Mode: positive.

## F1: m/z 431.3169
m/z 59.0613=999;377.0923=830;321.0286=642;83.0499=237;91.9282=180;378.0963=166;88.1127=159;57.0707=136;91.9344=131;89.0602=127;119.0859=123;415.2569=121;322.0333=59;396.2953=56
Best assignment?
Best ion formula, uncertain: C27H43O4+. A better scan would help confirm this. Some main peaks are unassigned, so the spectrum may be mixed. RT 172 s.

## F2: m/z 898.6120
m/z 89.0605=999 <C4H9O2+>;898.6121=512 <C45H88NO16+ (precursor)>;133.0863=401 <C6H13O3+>;87.0449=344 <C4H7O2+>;71.0864=307 <C5H11+>;247.2055=214 <C17H27O+>;291.2324=208 <C19H31O2+>;121.0650=179 <C8H9O+>;91.9301=154;881.5817=145 <C45H85O16+>;149.0960=80 <C10H13O+>;177.1120=73 <C8H17O4+>;147.0806=60 <C10H11O+>;175.0968=56 <C8H15O4+>
Which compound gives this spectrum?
[M+NH4]+ of C45H84O16; a weak lead is CCCCCCCCCc1ccc(OCCOCCOCCOCCOCCOCCOCCOCCOCCOCCOCCOCCOCCOCCOCCO)cc1 or something close to it. Likely class: Phenol ethers. RT 172 s.
Structure candidates for C45H84O16 [M+NH4]+, most likely first: CCCCCCCCCc1ccc(OCCOCCOCCOCCOCCOCCOCCOCCOCCOCCOCCOCCOCCOCCOCCO)cc1: 38%; CCCCCCCCCc1ccccc1OCCOCCOCCOCCOCCOCCOCCOCCOCCOCCOCCOCCOCCOCCOCCO: 6%; CCC(C)CCC(CC)c1ccc(OCCOCCOCCOCCOCCOCCOCCOCCOCCOCCOCCOCCOCCOCCOCCO)cc1: 4%; CCCCCCC(C)(C)c1ccc(OCCOCCOCCOCCOCCOCCOCCOCCOCCOCCOCCOCCOCCOCCOCCO)cc1: 4%; CCCCCC(C)(CC)c1ccc(OCCOCCOCCOCCOCCOCCOCCOCCOCCOCCOCCOCCOCCOCCOCCO)cc1: 3%; none of these: 45%

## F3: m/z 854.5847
m/z 89.0604=999 <C4H9O2+>;854.5865=394 <C43H84NO15+ (precursor)>;133.0863=375 <C6H13O3+>;71.0864=337 <C5H11+>;87.0449=235 <C4H7O2+>;291.2326=211 <C19H31O2+>;121.0652=192 <C8H9O+>;247.2061=146 <C17H27O+>;837.5621=73 <C43H81O15+>;147.0800=62;177.1128=60 <C8H17O4+>;85.1018=42 <C6H13+>;265.1660=42 <C12H25O6+>;91.9339=41
Identity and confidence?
[M+NH4]+ of C43H80O15; a weak lead is CCCCCCCCCc1ccc(OCCOCCOCCOCCOCCOCCOCCOCCOCCOCCOCCOCCOCCOCCO)cc1 or something close to it. RT 173 s.
Structure candidates for C43H80O15 [M+NH4]+, most likely first: CCCCCCCCCc1ccc(OCCOCCOCCOCCOCCOCCOCCOCCOCCOCCOCCOCCOCCOCCO)cc1: 33%; CCC(C)CCC(CC)c1ccc(OCCOCCOCCOCCOCCOCCOCCOCCOCCOCCOCCOCCOCCOCCO)cc1: 6%; CCCCCCC(C)(C)c1ccc(OCCOCCOCCOCCOCCOCCOCCOCCOCCOCCOCCOCCOCCOCCO)cc1: 4%; none of these: 57%

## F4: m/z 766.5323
m/z 89.0605=999 <C4H9O2+>;133.0863=474 <C6H13O3+>;71.0864=427 <C5H11+>;766.5325=407 <C39H76NO13+ (precursor)>;247.2065=271 <C17H27O+>;87.0448=224 <C4H7O2+>;749.5026=183;291.2332=159 <C19H31O2+>;121.0651=152 <C8H9O+>;59.0612=145;57.0706=142 <C4H9+>;177.1124=139 <C8H17O4+>;147.0808=117 <C10H11O+>;91.9317=106
What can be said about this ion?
[M+NH4]+ of C39H72O13; a weak lead is CCCCCCCCCc1ccc(OCCOCCOCCOCCOCCOCCOCCOCCOCCOCCOCCOCCO)cc1 or something close to it. RT 176 s.
Structure candidates for C39H72O13 [M+NH4]+, most likely first: CCCCCCCCCc1ccc(OCCOCCOCCOCCOCCOCCOCCOCCOCCOCCOCCOCCO)cc1: 34%; CCCCCCC(C)(C)c1ccc(OCCOCCOCCOCCOCCOCCOCCOCCOCCOCCOCCOCCO)cc1: 10%; CCC(C)CCC(CC)c1ccc(OCCOCCOCCOCCOCCOCCOCCOCCOCCOCCOCCOCCO)cc1: 6%; CCCCC(CCCC)c1ccc(OCCOCCOCCOCCOCCOCCOCCOCCOCCOCCOCCOCCO)cc1: 3%; none of these: 47%

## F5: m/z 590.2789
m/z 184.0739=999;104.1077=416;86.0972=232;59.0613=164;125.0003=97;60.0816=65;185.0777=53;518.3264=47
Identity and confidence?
Tentative formulas, best first: C32H45KN3O3S+ (score 0.53, explains 94%). Top candidate: [M+K]+ of C32H45N3O3S. If C32H45KN3O3S+: assigned ions: 125.0003 C4H6KO2+, 104.1077 C5H14NO+, 86.0972 C5H12N+, 60.0816 C3H10N+, 59.0613 C2H7N2+. RT 177 s.

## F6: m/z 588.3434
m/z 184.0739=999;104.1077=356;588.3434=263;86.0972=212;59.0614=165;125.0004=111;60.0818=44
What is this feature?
Low-mass fragments fit 104.1077 C5H14NO+, 86.0972 C5H12N+, 59.0614 C2H7N2+. Possible markers: 104.1077 (choline). RT 177 s.

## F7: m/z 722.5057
m/z 89.0605=999 <C4H9O2+>;722.5076=670 <C37H72NO12+ (precursor)>;59.0613=401;133.0863=401 <C6H13O3+>;71.0865=395 <C5H11+>;705.4765=300;87.0448=262 <C4H7O2+>;247.2057=247 <C17H27O+>;291.2323=217 <C19H31O2+>;121.0652=200 <C8H9O+>;57.0707=174 <C4H9+>;147.0806=165 <C10H11O+>;177.1123=137 <C8H17O4+>;259.1692=108 <C17H23O2+>
What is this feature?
[M+NH4]+ of C37H68O12; a weak lead is CCCCCCCCCc1ccc(OCCOCCOCCOCCOCCOCCOCCOCCOCCOCCOCCO)cc1 or something close to it. RT 178 s.
Structure candidates for C37H68O12 [M+NH4]+, most likely first: CCCCCCCCCc1ccc(OCCOCCOCCOCCOCCOCCOCCOCCOCCOCCOCCO)cc1: 35%; CCCCCCC(C)(C)c1ccc(OCCOCCOCCOCCOCCOCCOCCOCCOCCOCCOCCO)cc1: 11%; CCC(C)CCC(CC)c1ccc(OCCOCCOCCOCCOCCOCCOCCOCCOCCOCCOCCO)cc1: 7%; none of these: 47%

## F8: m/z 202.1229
m/z 202.1231=999 <C13H16NO+ (precursor)>;174.0918=421 <C11H12NO+>;175.0952=39
Identity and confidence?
[M+H]+ of C13H15NO; best candidate, uncertain: 6-ethoxy-2,4-dimethylquinoline, CCOc1ccc2nc(C)cc(C)c2c1. RT 178 s.
Structure candidates for C13H15NO [M+H]+, most likely first: 6-ethoxy-2,4-dimethylquinoline, CCOc1ccc2nc(C)cc(C)c2c1: 67%; none of these: 33%

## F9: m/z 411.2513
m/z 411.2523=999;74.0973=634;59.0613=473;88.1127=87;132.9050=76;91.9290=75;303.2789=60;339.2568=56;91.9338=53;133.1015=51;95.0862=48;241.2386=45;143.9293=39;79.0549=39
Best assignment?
The ion is C21H40KO5+. This ion alone may not settle the call. Some main peaks are unassigned, so the spectrum may be mixed. RT 179 s.

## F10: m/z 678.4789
m/z 89.0605=999 <C4H9O2+>;678.4814=602 <C35H68NO11+ (precursor)>;133.0863=510 <C6H13O3+>;59.0613=441;71.0864=372 <C5H11+>;661.4513=356 <C35H65O11+>;121.0653=235 <C8H9O+>;291.2335=214 <C19H31O2+>;247.2066=212 <C17H27O+>;87.0448=202 <C4H7O2+>;57.0707=147 <C4H9+>;662.4538=130;177.1127=122 <C8H17O4+>;104.1075=118
What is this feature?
[M+NH4]+ of C35H64O11; a weak lead is CC(C)CCCCCCc1ccc(OCCOCCOCCOCCOCCOCCOCCOCCOCCOCCO)cc1 or something close to it. Likely class: Phenol ethers. RT 180 s.
Structure candidates for C35H64O11 [M+NH4]+, most likely first: CCCCCCCCCc1ccc(OCCOCCOCCOCCOCCOCCOCCOCCOCCOCCO)cc1: 29%; CCCCCCC(C)(C)c1ccc(OCCOCCOCCOCCOCCOCCOCCOCCOCCOCCO)cc1: 14%; CC(C)C(C)CC(C)(C)c1ccc(OCCOCCOCCOCCOCCOCCOCCOCCOCCOCCO)cc1: 6%; CC(C)CCCCCCc1ccc(OCCOCCOCCOCCOCCOCCOCCOCCOCCOCCO)cc1: 3%; none of these: 48%

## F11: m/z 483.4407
m/z 59.0613=999;88.1129=824;57.0708=455 <C4H9+>;71.0865=430 <C5H11+>;85.1019=306 <C6H13+>;101.0603=304 <C5H9O2+>;129.0548=290 <C6H9O3+>;89.0604=288;184.0737=255;111.0446=208 <C6H7O2+>;91.9301=155;147.0655=143 <C6H11O4+>;283.1759=135;297.2424=123 <C18H33O3+>
What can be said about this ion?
Likely formula C30H58O4 ([M+H]+, ion C30H59O4+). Likely class: Fatty Acyls. A better scan would help confirm this. RT 180 s.
Structure candidates for C30H58O4 [M+H]+, most likely first: bis(10-methylundecyl) hexanedioate, CC(C)CCCCCCCCCOC(=O)CCCCC(=O)OCCCCCCCCCC(C)C: 21%; didodecyl hexanedioate, CCCCCCCCCCCCOC(=O)CCCCC(=O)OCCCCCCCCCCCC: 8%; bis(2-ethyldecyl) hexanedioate, CCCCCCCCC(CC)COC(=O)CCCCC(=O)OCC(CC)CCCCCCCC: 4%; bis(2-butyloctyl) hexanedioate, CCCCCCC(CCCC)COC(=O)CCCCC(=O)OCC(CCCC)CCCCCC: 4%; none of these: 63%

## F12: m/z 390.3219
m/z 149.0237=999;355.2849=590 <C21H39O4+>;71.0864=180 <C5H11+>;299.2587=144 <C18H35O3+>;167.0343=119;85.1020=114 <C6H13+>;97.1019=113 <C7H13+>;83.0863=113 <C6H11+>;356.2881=112;95.0862=104 <C7H11+>;113.0966=104 <C7H13O+>;69.0708=102 <C5H9+>;81.0707=83 <C6H9+>;57.0708=79 <C4H9+>
Which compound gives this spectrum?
Likely formula C21H40O5 ([M+NH4]+, ion C21H44NO5+). RT 181 s.

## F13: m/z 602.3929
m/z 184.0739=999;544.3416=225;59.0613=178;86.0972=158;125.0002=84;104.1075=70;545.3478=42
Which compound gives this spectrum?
Low-mass fragments fit 104.1075 C5H14NO+, 86.0972 C5H12N+, 59.0613 C2H7N2+. RT 182 s.

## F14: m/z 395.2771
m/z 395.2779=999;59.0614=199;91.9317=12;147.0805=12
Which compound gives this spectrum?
The ion is C21H40NaO5+. This ion alone may not settle the call. RT 184 s.

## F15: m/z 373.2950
m/z 355.2851=999 <C21H39O4+>;59.0613=505;299.2589=380 <C18H35O3+>;85.1020=376 <C6H13+>;95.0863=341 <C7H11+>;113.0967=333 <C7H13O+>;83.0864=324 <C6H11+>;69.0708=318 <C5H9+>;97.1019=302 <C7H13+>;81.0707=227 <C6H9+>;356.2886=190;109.1018=149 <C8H13+>;67.0552=133 <C5H7+>;111.1175=115 <C8H15+>
Which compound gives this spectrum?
A weak lead: MG 18:1;O, C21H40O5, [M+H]+. RT 184 s.

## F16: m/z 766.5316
m/z 89.0605=999 <C4H9O2+>;133.0864=480 <C6H13O3+>;766.5333=437 <C39H76NO13+ (precursor)>;71.0864=398 <C5H11+>;87.0448=269 <C4H7O2+>;85.1020=223 <C6H13+>;749.5087=196 <C39H73O13+>;247.2065=192 <C17H27O+>;291.2327=173 <C19H31O2+>;121.0654=170 <C8H9O+>;177.1129=159 <C8H17O4+>;57.0709=125 <C4H9+>;147.0809=99 <C10H11O+>;175.0970=78 <C8H15O4+>
Annotation?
[M+NH4]+ of C39H72O13; a weak lead is CCCCCCCCCc1ccc(OCCOCCOCCOCCOCCOCCOCCOCCOCCOCCOCCOCCO)cc1 or something close to it. RT 185 s.
Structure candidates for C39H72O13 [M+NH4]+, most likely first: CCCCCCCCCc1ccc(OCCOCCOCCOCCOCCOCCOCCOCCOCCOCCOCCOCCO)cc1: 33%; CCCCCCC(C)(C)c1ccc(OCCOCCOCCOCCOCCOCCOCCOCCOCCOCCOCCOCCO)cc1: 4%; none of these: 63%

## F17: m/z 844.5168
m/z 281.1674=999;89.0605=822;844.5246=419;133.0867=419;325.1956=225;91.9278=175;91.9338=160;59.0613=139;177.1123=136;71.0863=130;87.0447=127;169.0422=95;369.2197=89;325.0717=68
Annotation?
Low-mass fragments fit 89.0605 C4H9O2+, 87.0447 C4H7O2+, 71.0863 C5H11+, 59.0613 C2H7N2+. Possible markers: 89.0605 (polyethylene glycol unit). RT 187 s.

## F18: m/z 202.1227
m/z 202.1232=999 <C13H16NO+ (precursor)>;174.0919=391 <C11H12NO+>;175.0954=36
Annotation?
[M+H]+ of C13H15NO; best candidate, uncertain: 6-ethoxy-2,4-dimethylquinoline, CCOc1ccc2nc(C)cc(C)c2c1. RT 188 s.
Structure candidates for C13H15NO [M+H]+, most likely first: 6-ethoxy-2,4-dimethylquinoline, CCOc1ccc2nc(C)cc(C)c2c1: 67%; none of these: 33%

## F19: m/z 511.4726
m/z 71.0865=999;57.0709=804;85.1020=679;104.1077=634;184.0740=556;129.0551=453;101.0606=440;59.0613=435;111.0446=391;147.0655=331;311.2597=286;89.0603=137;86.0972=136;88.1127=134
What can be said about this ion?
Low-mass fragments fit 104.1077 C5H14NO+, 89.0603 C4H9O2+, 88.1127 C5H14N+, 86.0972 C5H12N+, 85.1020 C6H13+, 71.0865 C5H11+, 59.0613 C2H7N2+, 57.0709 C4H9+. Possible markers: 104.1077 (choline). RT 188 s.

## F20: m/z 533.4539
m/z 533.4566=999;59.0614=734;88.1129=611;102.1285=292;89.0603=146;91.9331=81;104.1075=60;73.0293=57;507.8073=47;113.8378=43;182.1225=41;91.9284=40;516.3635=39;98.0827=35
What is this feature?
The ion is C32H62NaO4+. This ion alone may not settle the call. Some main peaks are unassigned, so the spectrum may be mixed. RT 189 s.

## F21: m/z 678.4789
m/z 89.0605=999 <C4H9O2+>;133.0864=484 <C6H13O3+>;678.4803=484 <C35H68NO11+ (precursor)>;71.0864=389 <C5H11+>;661.4537=303 <C35H65O11+>;247.2063=240 <C17H27O+>;85.1019=235 <C6H13+>;291.2327=227 <C19H31O2+>;121.0653=200 <C8H9O+>;87.0448=198 <C4H7O2+>;177.1126=145 <C8H17O4+>;57.0709=118 <C4H9+>;662.4588=102;147.0807=90 <C10H11O+>
What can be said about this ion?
[M+NH4]+ of C35H64O11; a weak lead is CC(C)CCCCCCc1ccc(OCCOCCOCCOCCOCCOCCOCCOCCOCCOCCO)cc1 or something close to it. Likely class: Phenol ethers. RT 189 s.
Structure candidates for C35H64O11 [M+NH4]+, most likely first: CCCCCCCCCc1ccc(OCCOCCOCCOCCOCCOCCOCCOCCOCCOCCO)cc1: 29%; CCCCCCC(C)(C)c1ccc(OCCOCCOCCOCCOCCOCCOCCOCCOCCOCCO)cc1: 14%; CC(C)C(C)CC(C)(C)c1ccc(OCCOCCOCCOCCOCCOCCOCCOCCOCCOCCO)cc1: 6%; CC(C)CCCCCCc1ccc(OCCOCCOCCOCCOCCOCCOCCOCCOCCOCCO)cc1: 3%; none of these: 48%

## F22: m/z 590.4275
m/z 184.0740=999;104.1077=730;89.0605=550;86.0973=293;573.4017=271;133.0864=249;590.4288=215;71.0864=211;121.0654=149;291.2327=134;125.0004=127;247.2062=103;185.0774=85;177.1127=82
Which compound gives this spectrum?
Losses from the precursor: NH3 to 573.4017. Low-mass fragments fit 104.1077 C5H14NO+, 89.0605 C4H9O2+, 86.0973 C5H12N+, 71.0864 C5H11+. Possible markers: 104.1077 (choline), 89.0605 (polyethylene glycol unit). RT 189 s.

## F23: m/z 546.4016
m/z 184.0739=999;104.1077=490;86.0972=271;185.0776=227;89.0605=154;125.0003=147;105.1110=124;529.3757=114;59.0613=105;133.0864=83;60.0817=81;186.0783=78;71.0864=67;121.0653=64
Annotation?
Losses from the precursor: NH3 to 529.3757. Low-mass fragments fit 104.1077 C5H14NO+, 89.0605 C4H9O2+, 86.0972 C5H12N+, 71.0864 C5H11+, 60.0817 C3H10N+, 59.0613 C2H7N2+. Possible markers: 104.1077 (choline), 89.0605 (polyethylene glycol unit). RT 190 s.

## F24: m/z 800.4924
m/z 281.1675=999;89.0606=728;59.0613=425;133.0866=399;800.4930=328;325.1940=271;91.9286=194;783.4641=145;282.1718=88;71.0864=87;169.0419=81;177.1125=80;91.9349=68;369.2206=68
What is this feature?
Low-mass fragments fit 89.0606 C4H9O2+, 71.0864 C5H11+, 59.0613 C2H7N2+. Possible markers: 89.0606 (polyethylene glycol unit). RT 190 s.

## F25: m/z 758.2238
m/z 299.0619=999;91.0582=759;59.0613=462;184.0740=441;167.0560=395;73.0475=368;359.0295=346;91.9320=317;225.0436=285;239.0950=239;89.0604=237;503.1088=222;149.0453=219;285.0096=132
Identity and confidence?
Reads as siloxane background ion. RT 190 s.

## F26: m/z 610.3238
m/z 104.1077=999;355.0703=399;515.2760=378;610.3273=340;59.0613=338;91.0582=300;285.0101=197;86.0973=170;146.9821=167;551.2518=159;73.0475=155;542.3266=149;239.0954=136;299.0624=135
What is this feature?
Losses from the precursor: C3H9N to 551.2518. Low-mass fragments fit 104.1077 C5H14NO+, 86.0973 C5H12N+, 59.0613 C2H7N2+. Possible markers: 104.1077 (choline), 86.0973 (leucine or isoleucine immonium). RT 194 s.

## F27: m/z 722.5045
m/z 89.0605=999 <C4H9O2+>;722.5070=535 <C37H72NO12+ (precursor)>;133.0864=502 <C6H13O3+>;71.0864=339 <C5H11+>;705.4810=251 <C37H69O12+>;291.2328=223 <C19H31O2+>;87.0449=215 <C4H7O2+>;177.1128=181 <C8H17O4+>;85.1020=167 <C6H13+>;247.2061=162 <C17H27O+>;121.0656=154 <C8H9O+>;57.0709=106 <C4H9+>;147.0805=99 <C10H11O+>;165.0908=85 <C10H13O2+>
Annotation?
[M+NH4]+ of C37H68O12; a weak lead is CCCCCCCCCc1ccc(OCCOCCOCCOCCOCCOCCOCCOCCOCCOCCOCCO)cc1 or something close to it. RT 195 s.
Structure candidates for C37H68O12 [M+NH4]+, most likely first: CCCCCCCCCc1ccc(OCCOCCOCCOCCOCCOCCOCCOCCOCCOCCOCCO)cc1: 37%; CCCCCCC(C)(C)c1ccc(OCCOCCOCCOCCOCCOCCOCCOCCOCCOCCOCCO)cc1: 11%; CCC(C)CCC(CC)c1ccc(OCCOCCOCCOCCOCCOCCOCCOCCOCCOCCOCCO)cc1: 6%; none of these: 46%

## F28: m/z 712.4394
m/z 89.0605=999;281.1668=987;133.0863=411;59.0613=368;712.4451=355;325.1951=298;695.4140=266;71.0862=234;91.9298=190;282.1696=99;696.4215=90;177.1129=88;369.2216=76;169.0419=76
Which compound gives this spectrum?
Losses from the precursor: NH3 to 695.4140. Low-mass fragments fit 89.0605 C4H9O2+, 71.0862 C5H11+, 59.0613 C2H7N2+. Possible markers: 89.0605 (polyethylene glycol unit). RT 196 s.

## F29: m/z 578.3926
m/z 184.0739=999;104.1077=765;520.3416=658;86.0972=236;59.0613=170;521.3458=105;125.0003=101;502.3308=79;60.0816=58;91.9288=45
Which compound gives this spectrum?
Low-mass fragments fit 104.1077 C5H14NO+, 86.0972 C5H12N+, 60.0816 C3H10N+, 59.0613 C2H7N2+. Possible markers: 104.1077 (choline). RT 196 s.

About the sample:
Source: Homo sapiens
Mass spectrometer: Q-Exactive
Preparation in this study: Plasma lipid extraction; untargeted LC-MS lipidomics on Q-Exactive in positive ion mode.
Clinical group: early-stage lung cancer
Method: positive mode LC-MS, Q-Exactive
Material: plasma
Dataset: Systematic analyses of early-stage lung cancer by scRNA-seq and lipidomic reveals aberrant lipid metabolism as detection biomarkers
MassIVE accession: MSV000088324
